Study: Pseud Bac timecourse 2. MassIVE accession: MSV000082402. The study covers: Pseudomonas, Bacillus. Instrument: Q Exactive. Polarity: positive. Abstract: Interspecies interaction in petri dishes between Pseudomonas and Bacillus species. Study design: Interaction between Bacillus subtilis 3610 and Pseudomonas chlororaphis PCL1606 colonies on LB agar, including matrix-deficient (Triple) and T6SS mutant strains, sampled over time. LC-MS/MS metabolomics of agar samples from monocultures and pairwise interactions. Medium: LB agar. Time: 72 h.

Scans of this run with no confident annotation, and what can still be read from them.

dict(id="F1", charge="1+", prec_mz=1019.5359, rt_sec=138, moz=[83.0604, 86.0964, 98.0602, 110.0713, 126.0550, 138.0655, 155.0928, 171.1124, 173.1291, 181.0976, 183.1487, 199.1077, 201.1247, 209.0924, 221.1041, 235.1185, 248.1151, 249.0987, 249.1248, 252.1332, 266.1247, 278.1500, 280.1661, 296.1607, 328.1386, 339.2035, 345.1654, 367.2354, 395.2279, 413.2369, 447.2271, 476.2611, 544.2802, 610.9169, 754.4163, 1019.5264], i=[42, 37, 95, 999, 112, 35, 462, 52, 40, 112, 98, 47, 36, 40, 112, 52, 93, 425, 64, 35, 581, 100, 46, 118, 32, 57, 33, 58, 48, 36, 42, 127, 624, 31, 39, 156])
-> Ion formula probably C46H75N12O12S+.
Peak formulas, by exact mass: 83.0604: C4H7N2+; 98.0602: C5H8NO+; 110.0713: C5H8N3+; 126.0550: C6H8NO2+; 155.0928: C6H11N4O+; 171.1124: C8H15N2O2+; 173.1291: C8H17N2O2+; 183.1487: C10H19N2O+; 248.1151: C11H14N5O2+; 1019.5264: C46H75N12O12S+ precursor

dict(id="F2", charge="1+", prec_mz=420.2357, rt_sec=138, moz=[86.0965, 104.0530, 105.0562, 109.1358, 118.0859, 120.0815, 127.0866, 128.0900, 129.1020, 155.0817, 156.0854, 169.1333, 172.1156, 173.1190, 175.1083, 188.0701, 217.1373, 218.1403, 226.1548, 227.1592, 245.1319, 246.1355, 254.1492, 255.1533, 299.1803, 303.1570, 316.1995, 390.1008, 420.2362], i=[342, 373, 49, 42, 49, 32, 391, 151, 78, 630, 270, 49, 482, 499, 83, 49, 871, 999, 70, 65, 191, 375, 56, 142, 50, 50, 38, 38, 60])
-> C18H35N4O5S+; most likely C18H34N4O5S as [M+H]+. No structure assigned. The selected precursor is its M+1 isotope peak.

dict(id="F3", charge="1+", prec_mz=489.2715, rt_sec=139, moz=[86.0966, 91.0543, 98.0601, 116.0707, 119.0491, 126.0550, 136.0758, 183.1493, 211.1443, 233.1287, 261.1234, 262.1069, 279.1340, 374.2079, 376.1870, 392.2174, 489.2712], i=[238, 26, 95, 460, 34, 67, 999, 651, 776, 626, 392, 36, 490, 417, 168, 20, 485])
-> Tentatively CC(C)CC(N)C(=O)N1CCCC1C(=O)NC(Cc1ccc(O)cc1)C(=O)N1CCCC1C(=O)O or a related isomer (C25H36N4O6, [M+H]+). Class: Polypeptides.
Peak formulas, by exact mass: 86.0966: C5H12N+; 98.0601: C5H8NO+; 116.0707: C5H10NO2+; 126.0550: C6H8NO2+; 136.0758: C8H10NO+; 183.1493: C10H19N2O+; 211.1443: C11H19N2O2+; 233.1287: C13H17N2O2+; 261.1234: C14H17N2O3+; 279.1340: C14H19N2O4+; 374.2079: C20H28N3O4+ (C5H9NO2 lost); 376.1870: C19H26N3O5+ (C6H11NO lost); 489.2712: C25H37N4O6+ precursor
Possible structures for C25H36N4O6 [M+H]+ (probability): CC(C)CC(N)C(=O)N1CCCC1C(=O)NC(Cc1ccc(O)cc1)C(=O)N1CCCC1C(=O)O, p=34%; CCC(C)C(N)C(=O)N1CCCC1C(=O)NC(Cc1ccc(O)cc1)C(=O)N1CCCC1C(=O)O (in silico), p=6%; not listed, p=60%

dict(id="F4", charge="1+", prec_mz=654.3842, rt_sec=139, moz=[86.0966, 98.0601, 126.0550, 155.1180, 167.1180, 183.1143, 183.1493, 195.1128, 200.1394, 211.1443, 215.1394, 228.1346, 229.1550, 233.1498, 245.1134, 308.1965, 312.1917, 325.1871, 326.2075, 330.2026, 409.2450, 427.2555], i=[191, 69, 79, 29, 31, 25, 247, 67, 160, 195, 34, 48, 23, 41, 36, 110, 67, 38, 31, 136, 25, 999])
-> Tentatively CCC(C)C(NC(=O)C(N)CC(N)=O)C(=O)N1CCCC1C(=O)N1CCCC1C(=O)NC(CC(C)C)C(=O)NC(C(=O)O)C(C)O or a related isomer (C30H51N7O9, [M+H]+). Class: Polypeptides.
Peak formulas, by exact mass: 86.0966: C5H12N+; 98.0601: C5H8NO+; 126.0550: C6H8NO2+; 183.1493: C10H19N2O+; 195.1128: C10H15N2O2+; 200.1394: C9H18N3O2+; 211.1443: C11H19N2O2+; 228.1346: C10H18N3O3+; 233.1498: C10H21N2O4+; 308.1965: C16H26N3O3+; 312.1917: C15H26N3O4+; 427.2555: C20H35N4O6+
Possible structures for C30H51N7O9 [M+H]+ (probability): CCC(C)C(NC(=O)C(N)CC(N)=O)C(=O)N1CCCC1C(=O)N1CCCC1C(=O)NC(CC(C)C)C(=O)NC(C(=O)O)C(C)O, p=51%; CC(C)CC(NC(=O)C1CCCN1C(=O)C1CCCN1C(=O)C(CC(C)C)NC(=O)C(N)CC(N)=O)C(=O)NC(C(=O)O)C(C)O, p=6%; CCC(C)C(NC(=O)C1CCCN1C(=O)C1CCCN1C(=O)C(NC(=O)C(N)CC(N)=O)C(C)CC)C(=O)NC(C(=O)O)C(C)O (in silico), p=3%; not listed, p=40%

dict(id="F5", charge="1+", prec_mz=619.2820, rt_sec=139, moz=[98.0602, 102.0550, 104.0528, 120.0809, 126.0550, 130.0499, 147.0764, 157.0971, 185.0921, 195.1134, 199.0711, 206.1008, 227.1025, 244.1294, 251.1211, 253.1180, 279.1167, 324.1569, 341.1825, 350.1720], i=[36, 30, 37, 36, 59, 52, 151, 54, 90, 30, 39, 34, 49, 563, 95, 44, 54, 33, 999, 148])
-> Low-mass fragments fit 157.0971 C7H13N2O2+, 147.0764 C5H11N2O3+, 130.0499 C5H8NO3+, 126.0550 C6H8NO2+.

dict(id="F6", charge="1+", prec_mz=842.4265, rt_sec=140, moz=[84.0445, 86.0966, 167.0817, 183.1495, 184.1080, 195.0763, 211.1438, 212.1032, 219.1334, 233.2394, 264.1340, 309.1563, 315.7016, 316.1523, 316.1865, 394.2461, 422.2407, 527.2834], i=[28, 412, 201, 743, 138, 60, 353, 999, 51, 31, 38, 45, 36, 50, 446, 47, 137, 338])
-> Ion formula probably C36H60N9O14+.
Peak formulas, by exact mass: 86.0966: C5H12N+; 167.0817: C8H11N2O2+; 183.1495: C10H19N2O+; 184.1080: C8H14N3O2+; 195.0763: C9H11N2O3+; 211.1438: C11H19N2O2+; 212.1032: C9H14N3O3+; 219.1334: C9H19N2O4+; 316.1523: C14H18N7O2+; 316.1865: C14H26N3O5+

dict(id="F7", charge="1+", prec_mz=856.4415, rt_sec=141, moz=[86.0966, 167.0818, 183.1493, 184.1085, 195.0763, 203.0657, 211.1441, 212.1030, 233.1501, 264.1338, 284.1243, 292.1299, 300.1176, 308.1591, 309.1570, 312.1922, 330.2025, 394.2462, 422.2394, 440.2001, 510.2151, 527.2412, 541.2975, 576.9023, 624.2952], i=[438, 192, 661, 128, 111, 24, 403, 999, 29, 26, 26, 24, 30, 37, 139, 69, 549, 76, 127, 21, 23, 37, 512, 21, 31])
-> Ion formula probably C37H62N9O14+.
Peak formulas, by exact mass: 86.0966: C5H12N+; 167.0818: C8H11N2O2+; 183.1493: C10H19N2O+; 184.1085: C8H14N3O2+; 195.0763: C9H11N2O3+; 211.1441: C11H19N2O2+; 212.1030: C9H14N3O3+

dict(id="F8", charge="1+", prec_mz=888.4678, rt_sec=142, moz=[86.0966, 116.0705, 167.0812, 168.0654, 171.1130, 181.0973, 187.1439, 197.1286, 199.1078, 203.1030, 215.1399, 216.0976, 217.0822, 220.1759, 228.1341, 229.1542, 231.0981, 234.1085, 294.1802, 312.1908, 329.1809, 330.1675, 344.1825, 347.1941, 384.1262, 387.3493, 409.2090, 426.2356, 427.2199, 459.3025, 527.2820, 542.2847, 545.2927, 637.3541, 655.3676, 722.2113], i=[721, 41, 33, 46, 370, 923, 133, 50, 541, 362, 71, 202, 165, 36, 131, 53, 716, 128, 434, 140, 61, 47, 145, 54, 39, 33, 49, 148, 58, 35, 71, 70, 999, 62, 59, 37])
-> C38H66N9O15+; most likely C38H65N9O15 as [M+H]+. No structure assigned. Class: Polypeptides.
Peak formulas, by exact mass: 86.0966: C5H12N+; 116.0705: C5H10NO2+; 168.0654: C8H10NO3+; 171.1130: C8H15N2O2+; 181.0973: C9H13N2O2+; 187.1439: C9H19N2O2+; 197.1286: C10H17N2O2+; 199.1078: C9H15N2O3+; 203.1030: C8H15N2O4+; 215.1399: C10H19N2O3+; 216.0976: C8H14N3O4+; 217.0822: C8H13N2O5+; 228.1341: C10H18N3O3+; 229.1542: C11H21N2O3+; 234.1085: C8H16N3O5+

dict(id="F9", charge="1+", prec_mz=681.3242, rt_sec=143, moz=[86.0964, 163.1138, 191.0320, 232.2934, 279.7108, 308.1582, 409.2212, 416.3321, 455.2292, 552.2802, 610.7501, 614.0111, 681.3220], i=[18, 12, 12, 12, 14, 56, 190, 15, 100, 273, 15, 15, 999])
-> Tentatively CC(NC(=O)C(N)C(C)C)C(=O)N1CCCC1C(=O)NC(Cc1ccccc1)C(=O)N1CCCC1C(=O)NC(CCC(=O)O)C(=O)O or a related isomer (C32H46N6O9, [M+Na]+).
Peak formulas, by exact mass: 86.0964: C5H12N+; 308.1582: C13H23N3NaO4+; 552.2802: C27H39N5NaO6+ (C5H7NO3 lost); 681.3220: C32H46N6NaO9+ precursor
Possible structures for C32H46N6O9 [M+Na]+ (probability): CC(NC(=O)C(N)C(C)C)C(=O)N1CCCC1C(=O)NC(Cc1ccccc1)C(=O)N1CCCC1C(=O)NC(CCC(=O)O)C(=O)O, p=35%; not listed, p=65%

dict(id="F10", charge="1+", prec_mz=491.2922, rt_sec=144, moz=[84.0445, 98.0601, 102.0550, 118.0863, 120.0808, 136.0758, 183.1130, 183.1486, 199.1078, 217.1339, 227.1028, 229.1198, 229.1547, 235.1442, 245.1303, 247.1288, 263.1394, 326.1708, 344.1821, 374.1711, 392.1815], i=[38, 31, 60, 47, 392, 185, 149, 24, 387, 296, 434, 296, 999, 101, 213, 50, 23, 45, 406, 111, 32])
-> Low-mass fragments fit 136.0758 C8H10NO+, 120.0808 C8H10N+, 102.0550 C4H8NO2+. Possible markers: 136.0758 (tyrosine immonium), 120.0808 (phenylalanine immonium).

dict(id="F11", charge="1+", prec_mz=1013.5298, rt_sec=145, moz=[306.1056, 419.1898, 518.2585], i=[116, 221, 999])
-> Ion formula probably C46H74N10NaO14+.

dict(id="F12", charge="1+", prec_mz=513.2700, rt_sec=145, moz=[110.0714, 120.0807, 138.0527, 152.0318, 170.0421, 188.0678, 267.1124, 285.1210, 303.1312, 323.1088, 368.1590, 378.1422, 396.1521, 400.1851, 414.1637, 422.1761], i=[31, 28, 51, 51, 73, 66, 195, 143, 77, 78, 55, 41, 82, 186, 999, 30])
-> C25H38N4NaO6+; most likely C25H38N4O6 as [M+Na]+. No structure assigned. A better scan would help confirm this.
Peak formulas, by exact mass: 138.0527: C5H9NNaO2+; 152.0318: C5H7NNaO3+; 170.0421: C5H9NNaO4+; 188.0678: C9H11NNaO2+; 267.1124: C16H15N2O2+; 285.1210: C14H18N2NaO3+; 368.1590: C18H23N3NaO4+ (C7H15NO2 lost); 396.1521: C19H23N3NaO5+ (C6H15NO lost); 400.1851: C19H27N3NaO5+ (C6H11NO lost); 414.1637: C19H25N3NaO6+ (C6H13N lost)
Possible structures for C25H38N4O6 [M+Na]+ (probability): tyrosyl-l-valyl-l-prolyl-l-leucine, CC(C)CC(NC(=O)C1CCCN1C(=O)C(NC(=O)C(N)Cc1ccc(O)cc1)C(C)C)C(=O)O, p=15%; not listed, p=85%

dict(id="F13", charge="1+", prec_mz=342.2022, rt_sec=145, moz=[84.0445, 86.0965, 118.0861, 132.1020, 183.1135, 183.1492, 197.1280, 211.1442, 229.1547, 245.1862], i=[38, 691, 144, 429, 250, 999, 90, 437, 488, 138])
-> C16H28N3O5+; most likely C16H27N3O5 as [M+H]+. No structure assigned.
Peak formulas, by exact mass: 86.0965: C5H12N+; 118.0861: C5H12NO2+; 132.1020: C6H14NO2+; 183.1135: C9H15N2O2+ (C7H13NO3 lost); 183.1492: C10H19N2O+ (C6H9NO4 lost); 197.1280: C10H17N2O2+ (C6H11NO3 lost); 211.1442: C11H19N2O2+ (C5H9NO3 lost); 229.1547: C11H21N2O3+ (C5H7NO2 lost); 245.1862: C12H25N2O3+ (C4H3NO2 lost)

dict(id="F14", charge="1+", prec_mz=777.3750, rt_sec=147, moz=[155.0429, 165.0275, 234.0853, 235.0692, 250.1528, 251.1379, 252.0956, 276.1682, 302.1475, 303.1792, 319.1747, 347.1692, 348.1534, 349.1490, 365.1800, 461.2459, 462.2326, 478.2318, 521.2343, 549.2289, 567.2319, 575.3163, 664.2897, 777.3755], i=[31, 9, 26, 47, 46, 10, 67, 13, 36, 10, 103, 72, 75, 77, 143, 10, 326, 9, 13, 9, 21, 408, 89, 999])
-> C33H54N8NaO12+; most likely C33H54N8O12 as [M+Na]+. No structure assigned.
Peak formulas, by exact mass: 234.0853: C9H13N3NaO3+; 250.1528: C11H21N3NaO2+; 252.0956: C9H15N3NaO4+; 302.1475: C14H21N3NaO3+; 664.2897: C27H43N7NaO11+ (C6H11NO lost); 777.3755: C33H54N8NaO12+ precursor

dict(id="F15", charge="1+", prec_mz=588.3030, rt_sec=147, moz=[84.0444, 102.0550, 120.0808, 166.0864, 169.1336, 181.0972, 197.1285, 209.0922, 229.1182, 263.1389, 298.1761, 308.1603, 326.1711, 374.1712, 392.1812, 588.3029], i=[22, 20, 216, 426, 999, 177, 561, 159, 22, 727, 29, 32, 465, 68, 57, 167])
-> Likely CC(C)C(NC(=O)C1CCCN1)C(=O)NC(CCC(=O)O)C(=O)N1CCCC1C(=O)NC(Cc1ccccc1)C(=O)O or a close isomer (C29H41N5O8, [M+H]+). Class: Polypeptides.
Peak formulas, by exact mass: 120.0808: C8H10N+; 166.0864: C9H12NO2+; 169.1336: C9H17N2O+; 181.0972: C9H13N2O2+; 197.1285: C10H17N2O2+; 209.0922: C10H13N2O3+; 263.1389: C14H19N2O3+; 326.1711: C15H24N3O5+; 374.1712: C19H24N3O5+; 392.1812: C19H26N3O6+ (C10H16N2O2 lost); 588.3029: C29H42N5O8+ precursor
Possible structures for C29H41N5O8 [M+H]+ (probability): CC(C)C(NC(=O)C1CCCN1)C(=O)NC(CCC(=O)O)C(=O)N1CCCC1C(=O)NC(Cc1ccccc1)C(=O)O, p=79%; not listed, p=21%

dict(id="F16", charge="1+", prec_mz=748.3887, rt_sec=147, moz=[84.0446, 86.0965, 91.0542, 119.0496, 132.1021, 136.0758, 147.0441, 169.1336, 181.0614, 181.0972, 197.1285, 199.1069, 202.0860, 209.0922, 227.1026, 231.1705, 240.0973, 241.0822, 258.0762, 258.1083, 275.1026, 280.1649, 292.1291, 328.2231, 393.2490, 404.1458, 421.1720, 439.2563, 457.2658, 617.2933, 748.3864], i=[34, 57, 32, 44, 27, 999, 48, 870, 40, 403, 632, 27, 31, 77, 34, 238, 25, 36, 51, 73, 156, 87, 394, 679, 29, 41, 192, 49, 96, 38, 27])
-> Tentatively CC(C)CC(NC(=O)C(NC(=O)C1CCCN1C(=O)C(CCC(=O)O)NC(=O)C(CCC(N)=O)NC(=O)C(N)Cc1ccc(O)cc1)C(C)C)C(=O)O or a related isomer (C35H53N7O11, [M+H]+). Class: Carboxylic acids and derivatives.
Peak formulas, by exact mass: 86.0965: C5H12N+; 119.0496: C8H7O+; 136.0758: C8H10NO+; 147.0441: C9H7O2+; 169.1336: C9H17N2O+; 181.0614: C8H9N2O3+; 181.0972: C9H13N2O2+; 197.1285: C10H17N2O2+; 209.0922: C10H13N2O3+; 231.1705: C11H23N2O3+; 258.0762: C14H12NO4+; 258.1083: C10H16N3O5+; 275.1026: C14H15N2O4+; 280.1649: C14H22N3O3+; 292.1291: C14H18N3O4+; 328.2231: C16H30N3O4+; 439.2563: C21H35N4O6+; 748.3864: C35H54N7O11+ precursor
Possible structures for C35H53N7O11 [M+H]+ (probability): CC(C)CC(NC(=O)C(NC(=O)C1CCCN1C(=O)C(CCC(=O)O)NC(=O)C(CCC(N)=O)NC(=O)C(N)Cc1ccc(O)cc1)C(C)C)C(=O)O, p=37%; not listed, p=63%
